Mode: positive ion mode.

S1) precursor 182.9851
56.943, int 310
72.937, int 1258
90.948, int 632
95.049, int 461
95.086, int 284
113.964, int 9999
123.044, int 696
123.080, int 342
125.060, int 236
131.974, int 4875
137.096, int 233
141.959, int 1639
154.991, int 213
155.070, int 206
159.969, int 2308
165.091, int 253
Likely iron adduct ion: FeC5H7N2O2+. tR 1.8 min.

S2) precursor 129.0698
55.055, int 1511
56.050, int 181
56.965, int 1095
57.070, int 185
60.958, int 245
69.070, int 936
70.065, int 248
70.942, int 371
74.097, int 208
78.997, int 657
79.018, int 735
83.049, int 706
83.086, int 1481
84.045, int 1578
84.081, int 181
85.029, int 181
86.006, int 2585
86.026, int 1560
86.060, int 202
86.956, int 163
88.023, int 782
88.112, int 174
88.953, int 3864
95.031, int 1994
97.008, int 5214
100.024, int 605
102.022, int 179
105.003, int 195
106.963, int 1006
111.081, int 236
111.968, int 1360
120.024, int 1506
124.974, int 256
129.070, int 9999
Tentative composition C10H9+. Much of the strong signal is not assigned to this ion. tR 1.8 min.

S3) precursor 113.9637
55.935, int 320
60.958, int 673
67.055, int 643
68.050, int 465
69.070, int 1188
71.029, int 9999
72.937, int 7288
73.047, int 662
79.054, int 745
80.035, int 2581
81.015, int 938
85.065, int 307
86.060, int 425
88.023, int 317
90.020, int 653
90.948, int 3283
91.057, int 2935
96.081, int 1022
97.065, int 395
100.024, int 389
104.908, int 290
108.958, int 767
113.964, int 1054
Likely iron adduct ion: FeC2H4NO+. This scan alone may not settle the call. tR 1.7 min.

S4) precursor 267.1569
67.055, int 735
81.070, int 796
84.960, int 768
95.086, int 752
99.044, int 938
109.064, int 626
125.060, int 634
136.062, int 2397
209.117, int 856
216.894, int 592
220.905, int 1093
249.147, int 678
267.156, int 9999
Precursor loses H2O to 249.147. Tentative composition C13H24NaO4+. Another ion of the same compound would help confirm this. tR 1.7 min.

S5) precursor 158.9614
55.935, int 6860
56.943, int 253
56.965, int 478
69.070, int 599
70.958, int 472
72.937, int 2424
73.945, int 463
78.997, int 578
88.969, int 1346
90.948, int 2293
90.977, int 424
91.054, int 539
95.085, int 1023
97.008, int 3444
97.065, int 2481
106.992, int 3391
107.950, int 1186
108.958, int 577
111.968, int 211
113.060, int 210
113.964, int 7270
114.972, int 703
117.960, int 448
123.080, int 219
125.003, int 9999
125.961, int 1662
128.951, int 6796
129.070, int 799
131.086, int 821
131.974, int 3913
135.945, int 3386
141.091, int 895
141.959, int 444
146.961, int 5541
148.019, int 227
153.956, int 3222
Likely inorganic or metal-containing ion. tR 1.8 min.

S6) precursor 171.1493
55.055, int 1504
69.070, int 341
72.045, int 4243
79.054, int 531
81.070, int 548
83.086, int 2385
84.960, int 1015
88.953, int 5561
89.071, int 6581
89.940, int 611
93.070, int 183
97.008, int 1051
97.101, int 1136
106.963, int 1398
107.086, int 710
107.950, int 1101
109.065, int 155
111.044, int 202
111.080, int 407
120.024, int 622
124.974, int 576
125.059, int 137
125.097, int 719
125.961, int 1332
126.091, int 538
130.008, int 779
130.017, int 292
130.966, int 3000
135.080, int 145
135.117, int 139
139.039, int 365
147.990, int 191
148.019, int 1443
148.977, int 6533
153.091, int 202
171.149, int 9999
Assigned ions: 125.097 C8H13O+, 97.101 C7H13+, 89.071 C3H9N2O+, 83.086 C6H11+, 72.045 C3H6NO+, 55.055 C4H7+. Ion C9H19N2O+, likely [M+H]+ of C9H18N2O; structure open. tR 1.8 min.

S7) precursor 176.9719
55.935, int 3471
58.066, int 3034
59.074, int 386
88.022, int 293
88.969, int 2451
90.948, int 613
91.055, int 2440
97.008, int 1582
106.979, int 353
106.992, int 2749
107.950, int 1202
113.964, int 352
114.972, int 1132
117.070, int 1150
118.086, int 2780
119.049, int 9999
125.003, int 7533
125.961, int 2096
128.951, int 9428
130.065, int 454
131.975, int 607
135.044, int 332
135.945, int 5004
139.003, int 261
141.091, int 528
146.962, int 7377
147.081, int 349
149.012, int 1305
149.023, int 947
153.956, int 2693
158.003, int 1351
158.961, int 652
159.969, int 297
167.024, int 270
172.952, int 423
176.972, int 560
Likely iron adduct ion: FeC3H7NO4+. tR 1.8 min.

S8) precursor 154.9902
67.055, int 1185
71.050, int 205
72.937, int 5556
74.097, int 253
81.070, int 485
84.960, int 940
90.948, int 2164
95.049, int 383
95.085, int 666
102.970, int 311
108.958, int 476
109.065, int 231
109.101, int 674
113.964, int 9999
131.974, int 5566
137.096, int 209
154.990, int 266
Likely inorganic or metal-containing ion. tR 1.8 min.

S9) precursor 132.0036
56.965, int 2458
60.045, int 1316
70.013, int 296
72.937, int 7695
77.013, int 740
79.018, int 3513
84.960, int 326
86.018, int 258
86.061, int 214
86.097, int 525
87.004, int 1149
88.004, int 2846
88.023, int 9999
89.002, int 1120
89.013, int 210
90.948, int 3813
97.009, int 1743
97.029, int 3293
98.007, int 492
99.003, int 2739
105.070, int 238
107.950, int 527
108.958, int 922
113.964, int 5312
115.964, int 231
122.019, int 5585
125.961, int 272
Formula: undetermined. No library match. tR 1.7 min.

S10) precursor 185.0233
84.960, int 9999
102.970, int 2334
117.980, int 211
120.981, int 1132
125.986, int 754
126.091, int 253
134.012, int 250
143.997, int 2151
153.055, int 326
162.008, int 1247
Likely calcium adduct ion: CaC5H9N2O3+. tR 1.8 min.

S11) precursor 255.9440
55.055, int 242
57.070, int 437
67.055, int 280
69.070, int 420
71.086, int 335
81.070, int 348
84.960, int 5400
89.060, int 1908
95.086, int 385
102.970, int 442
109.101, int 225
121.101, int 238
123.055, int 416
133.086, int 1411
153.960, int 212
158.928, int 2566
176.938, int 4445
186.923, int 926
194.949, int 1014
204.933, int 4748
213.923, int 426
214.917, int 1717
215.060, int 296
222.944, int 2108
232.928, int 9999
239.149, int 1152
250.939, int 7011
Likely inorganic or metal-containing ion. tR 1.8 min.

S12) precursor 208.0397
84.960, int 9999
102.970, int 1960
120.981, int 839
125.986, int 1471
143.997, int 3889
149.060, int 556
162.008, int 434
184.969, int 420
Likely calcium adduct ion: CaC7H10N3O2+. tR 1.7 min.

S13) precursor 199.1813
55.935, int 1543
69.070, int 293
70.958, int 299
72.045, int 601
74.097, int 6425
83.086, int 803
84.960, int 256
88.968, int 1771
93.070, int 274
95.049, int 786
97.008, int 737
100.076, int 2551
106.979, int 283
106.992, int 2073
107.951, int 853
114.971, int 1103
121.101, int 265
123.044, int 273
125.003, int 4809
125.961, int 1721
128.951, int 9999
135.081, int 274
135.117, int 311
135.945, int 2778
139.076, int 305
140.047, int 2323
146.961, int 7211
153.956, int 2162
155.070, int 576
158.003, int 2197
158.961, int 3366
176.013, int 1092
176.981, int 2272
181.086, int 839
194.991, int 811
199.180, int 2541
Tentative composition C11H23N2O+. This scan alone may not settle the call. Much of the strong signal is not assigned to this ion. tR 1.7 min.

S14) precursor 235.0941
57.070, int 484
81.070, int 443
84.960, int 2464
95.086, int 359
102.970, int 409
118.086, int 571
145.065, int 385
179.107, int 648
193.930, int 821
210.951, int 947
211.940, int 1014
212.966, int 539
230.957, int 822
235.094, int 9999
The ion is C11H16NaO4+. Another ion of the same compound would help confirm this. tR 1.7 min.

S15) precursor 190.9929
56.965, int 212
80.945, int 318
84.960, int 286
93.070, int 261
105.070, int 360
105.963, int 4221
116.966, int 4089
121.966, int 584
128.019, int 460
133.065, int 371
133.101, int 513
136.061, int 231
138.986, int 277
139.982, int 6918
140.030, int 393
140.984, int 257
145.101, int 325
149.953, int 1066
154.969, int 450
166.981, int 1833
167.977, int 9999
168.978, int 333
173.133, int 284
Likely inorganic or metal-containing ion. tR 1.8 min.

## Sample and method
Species: Homo sapiens
Instrument: Q Exactive
Material: standard mix of compounds
Method: C18 positive ESI, Q Exactive
Run type: standard
Dataset: Amerindians UrbanizationGradient
Keywords: feces, urine, skin, urban
